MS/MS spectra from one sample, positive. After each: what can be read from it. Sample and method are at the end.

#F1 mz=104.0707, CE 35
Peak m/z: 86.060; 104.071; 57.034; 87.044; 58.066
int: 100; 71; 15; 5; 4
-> Tentatively 3-aminoisobutanoic acid, CC(CN)C(=O)O or a related isomer (C4H9NO2, [M+H]+). Estimated probability 0.70. tR 2 s.
Peak assignments: 104.071 = C4H10NO2+ (precursor); 87.044 = C4H7O2+ (NH3 lost); 86.060 = C4H8NO+ (H2O lost); 57.034 = C3H5O+ (CH5NO lost)
Possible structures for C4H9NO2 [M+H]+ (probability): 3-aminoisobutanoic acid, CC(CN)C(=O)O (0.40); none of these (0.60)

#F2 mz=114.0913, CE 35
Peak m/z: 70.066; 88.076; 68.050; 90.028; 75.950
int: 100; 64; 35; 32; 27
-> Ion formula probably C6H12NO+. Estimated probability 0.68. tR 2 s.
Peak assignments: 88.076 = C4H10NO+ (C2H2 lost); 70.066 = C4H8N+ (C2H4O lost); 68.050 = C4H6N+ (C2H6O lost)

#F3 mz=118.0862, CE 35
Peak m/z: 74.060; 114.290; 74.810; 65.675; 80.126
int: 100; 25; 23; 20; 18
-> Ion formula C5H12NO2+; adduct and structure open. This scan alone may not settle the call. Estimated probability 0.97. tR 5 s.
Peak assignments: 74.060 = C3H8NO+ (C2H4O lost)

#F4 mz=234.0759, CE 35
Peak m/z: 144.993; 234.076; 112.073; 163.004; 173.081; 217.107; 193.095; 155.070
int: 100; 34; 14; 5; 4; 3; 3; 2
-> Likely formula C7H17NO4S ([M+Na]+, ion C7H17NNaO4S+). Likely class: Organic sulfonic acids and derivatives. Estimated probability 0.87. tR 8 s.
Peak assignments: 234.076 = C7H17NNaO4S+ (precursor); 163.004 = C3H8NaO4S+ (C4H9N lost); 144.993 = C3H6NaO3S+ (C4H11NO lost); 112.073 = C4H11NNaO+
Possible structures for C7H17NO4S [M+Na]+ (probability): C[N+](C)(CCO)CCCS(=O)(=O)[O-] (0.32); none of these (0.68)

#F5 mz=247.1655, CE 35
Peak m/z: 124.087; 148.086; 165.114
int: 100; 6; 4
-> Ion formula probably C12H19N6+. Estimated probability 0.74. tR 8 s.
Peak assignments: 148.086 = C8H10N3+ (C4H9N3 lost); 124.087 = C6H10N3+

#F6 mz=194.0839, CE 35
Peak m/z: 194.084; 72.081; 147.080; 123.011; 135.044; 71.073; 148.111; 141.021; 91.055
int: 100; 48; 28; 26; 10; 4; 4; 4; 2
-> Ion formula probably C7H16NO3S+. Estimated probability 0.77. tR 11 s.
Peak assignments: 194.084 = C7H16NO3S+ (precursor); 123.011 = C3H7O3S+ (C4H9N lost); 72.081 = C4H10N+

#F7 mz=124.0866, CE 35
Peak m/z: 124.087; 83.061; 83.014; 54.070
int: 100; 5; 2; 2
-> Ion formula probably C6H10N3+. May be an in-source fragment. Estimated probability 0.72. tR 15 s.
Peak assignments: 124.087 = C6H10N3+ (precursor); 83.061 = C4H7N2+ (C2H3N lost)

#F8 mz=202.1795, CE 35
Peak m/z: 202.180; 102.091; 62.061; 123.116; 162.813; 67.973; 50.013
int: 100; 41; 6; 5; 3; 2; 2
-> Likely 4-Hydroxy-1-(2-hydroxyethyl)-2,2,6,6-tetramethylpiperidine, CC1(C)CC(O)CC(C)(C)N1CCO (C11H23NO2, [M+H]+). Likely class: Piperidines. Estimated probability 0.77. tR 18 s.
Peak assignments: 202.180 = C11H24NO2+ (precursor); 123.116 = C9H15+ (C2H9NO2 lost); 102.091 = C5H12NO+; 62.061 = C2H8NO+
Possible structures for C11H23NO2 [M+H]+ (probability): 4-Hydroxy-1-(2-hydroxyethyl)-2,2,6,6-tetramethylpiperidine, CC1(C)CC(O)CC(C)(C)N1CCO (0.77); 1-(2-hydroxyethyl)-2,2,5,6-tetramethylpiperidin-4-ol, CC1C(O)CC(C)(C)N(CCO)C1C (0.04); 1-(2-hydroxyethyl)-2,2,5,5-tetramethylpiperidin-4-ol, CC1(C)CN(CCO)C(C)(C)CC1O (0.04); none of these (0.15)

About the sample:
Organism: Mus musculus
Instrument: Thermo Q Exactive Orbitrap
Preparation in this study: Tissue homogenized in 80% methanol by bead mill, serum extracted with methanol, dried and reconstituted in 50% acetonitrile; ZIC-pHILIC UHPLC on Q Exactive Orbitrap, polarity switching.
Run details: material: fetal brain; treatment: 13C-glucose infusion of dam for 3 hours; health: normal pregnancy (euglycemic); time: embryonic day 18; genotype: wild type dam
Project: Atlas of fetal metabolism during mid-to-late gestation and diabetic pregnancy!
